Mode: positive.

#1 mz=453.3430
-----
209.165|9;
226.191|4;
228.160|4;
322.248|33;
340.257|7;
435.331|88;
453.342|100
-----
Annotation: [M+H]+ of C24H44N4O4; best candidate, uncertain: O=C1CCCCCNC(=O)CCCCCNC(=O)CCCCCNC(=O)CCCCCN1. RT 3.9 min.
Structure candidates for C24H44N4O4 [M+H]+, most likely first: O=C1CCCCCNC(=O)CCCCCNC(=O)CCCCCNC(=O)CCCCCN1 (0.63) | other (0.37)
Peaks: 209.165 = C12H21N2O+ | 226.191 = C12H24N3O+ | 322.248 = C18H32N3O2+ | 340.257 = C18H34N3O3+ | 435.331 = C24H43N4O3+ (loss of H2O) | 453.342 = C24H45N4O4+ (precursor)

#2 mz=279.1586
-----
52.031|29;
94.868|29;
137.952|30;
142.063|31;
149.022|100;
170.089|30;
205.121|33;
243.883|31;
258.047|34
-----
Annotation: Likely formula C16H22O4 ([M+H]+, ion C16H23O4+). RT 4.0 min.

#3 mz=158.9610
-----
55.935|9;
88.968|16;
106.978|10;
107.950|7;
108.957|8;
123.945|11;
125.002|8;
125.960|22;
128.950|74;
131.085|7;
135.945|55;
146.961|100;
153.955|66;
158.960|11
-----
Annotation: Reads as inorganic or metal-containing ion. RT 4.0 min.

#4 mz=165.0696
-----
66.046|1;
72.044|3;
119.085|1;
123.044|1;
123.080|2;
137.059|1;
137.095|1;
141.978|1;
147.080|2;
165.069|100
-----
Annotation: Fragments with one fitting formula: 72.044 C3H6NO+. RT 4.1 min.

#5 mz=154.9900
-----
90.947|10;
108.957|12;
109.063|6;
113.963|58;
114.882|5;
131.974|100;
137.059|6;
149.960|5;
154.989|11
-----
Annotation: Reads as inorganic or metal-containing ion. RT 4.3 min.

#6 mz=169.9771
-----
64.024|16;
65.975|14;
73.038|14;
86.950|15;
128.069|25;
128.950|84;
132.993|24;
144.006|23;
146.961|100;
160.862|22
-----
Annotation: Reads as inorganic or metal-containing ion. This scan alone may not settle the call. RT 4.3 min.

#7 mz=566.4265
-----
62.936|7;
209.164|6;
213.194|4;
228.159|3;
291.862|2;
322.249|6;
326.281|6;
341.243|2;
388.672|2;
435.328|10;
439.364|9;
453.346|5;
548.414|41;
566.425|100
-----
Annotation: Likely formula C30H55N5O5 ([M+H]+, ion C30H56N5O5+). This scan alone may not settle the call. RT 4.5 min.
Structure candidates for C30H55N5O5 [M+H]+, most likely first: O=C1CCCCCNC(=O)CCCCCNC(=O)CCCCCNC(=O)CCCCCNC(=O)CCCCCN1 (0.32) | other (0.68)
Peaks: 209.164 = C12H21N2O+ | 213.194 = C12H25N2O+ | 228.159 = C12H22NO3+ | 322.249 = C20H34O3+• | 341.243 = C18H33N2O4+ | 453.346 = C29H45N2O2+ | 548.414 = C30H54N5O4+ (loss of H2O) | 566.425 = C30H56N5O5+ (precursor)

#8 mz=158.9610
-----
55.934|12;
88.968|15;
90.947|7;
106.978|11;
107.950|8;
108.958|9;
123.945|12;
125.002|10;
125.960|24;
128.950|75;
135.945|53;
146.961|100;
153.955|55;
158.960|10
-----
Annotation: Reads as inorganic or metal-containing ion. RT 4.7 min.

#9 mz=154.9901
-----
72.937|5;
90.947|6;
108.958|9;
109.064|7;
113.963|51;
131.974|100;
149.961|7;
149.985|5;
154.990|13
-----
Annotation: Reads as inorganic or metal-containing ion. RT 5.1 min.

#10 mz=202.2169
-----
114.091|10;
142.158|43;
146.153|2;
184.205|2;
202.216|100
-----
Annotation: Fragments with one fitting formula: 142.158 C9H20N+. Ranked ion formulas (unconfirmed): C12H28NO+, score 0.49. RT 5.2 min.

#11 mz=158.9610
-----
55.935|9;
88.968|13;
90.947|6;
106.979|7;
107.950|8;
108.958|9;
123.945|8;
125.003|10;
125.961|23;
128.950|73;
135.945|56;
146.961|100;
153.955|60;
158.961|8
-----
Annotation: Reads as inorganic or metal-containing ion. RT 5.3 min.

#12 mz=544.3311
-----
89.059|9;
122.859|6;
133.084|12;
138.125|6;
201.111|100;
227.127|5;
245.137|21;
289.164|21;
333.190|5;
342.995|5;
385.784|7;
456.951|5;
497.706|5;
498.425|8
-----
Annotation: [M+NH4]+ of C24H46O12; best candidate, uncertain: O=C(CCCCCCC(=O)OCCOCCOCCOCCO)OCCOCCOCCOCCO. This scan alone may not settle the call. RT 5.4 min.
Structure candidates for C24H46O12 [M+NH4]+, most likely first: O=C(CCCCCCC(=O)OCCOCCOCCOCCO)OCCOCCOCCOCCO (0.56) | other (0.44)
Peaks: 89.059 = C4H9O2+ | 133.084 = C6H13O3+ | 201.111 = C10H17O4+ | 227.127 = C12H19O4+ | 245.137 = C12H21O5+ | 289.164 = C14H25O6+

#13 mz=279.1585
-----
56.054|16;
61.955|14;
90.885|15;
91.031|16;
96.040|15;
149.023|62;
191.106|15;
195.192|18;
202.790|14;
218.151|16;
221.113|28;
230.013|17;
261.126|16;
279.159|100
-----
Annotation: Likely formula C16H22O4 ([M+H]+, ion C16H23O4+). RT 5.5 min.

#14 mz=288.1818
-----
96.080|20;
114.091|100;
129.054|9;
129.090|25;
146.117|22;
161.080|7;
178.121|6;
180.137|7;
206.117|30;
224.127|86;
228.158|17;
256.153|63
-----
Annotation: Fragments with one fitting formula: 146.117 C7H16NO2+, 129.090 C7H13O2+, 114.091 C6H12NO+, 96.080 C6H10N+. RT 5.6 min.

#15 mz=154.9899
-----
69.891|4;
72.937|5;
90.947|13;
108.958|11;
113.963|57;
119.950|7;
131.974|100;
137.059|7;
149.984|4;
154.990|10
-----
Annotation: Reads as inorganic or metal-containing ion. RT 5.6 min.

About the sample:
Source given for the study: environmental samples
Acquired on: Q Exactive
Study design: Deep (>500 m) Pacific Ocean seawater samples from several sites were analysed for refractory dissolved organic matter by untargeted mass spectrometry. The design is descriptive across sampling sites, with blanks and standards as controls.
Material: deep seawater dissolved organic matter
Setting: Eastern Tropical North Pacific, deep water (>500 m)
Title: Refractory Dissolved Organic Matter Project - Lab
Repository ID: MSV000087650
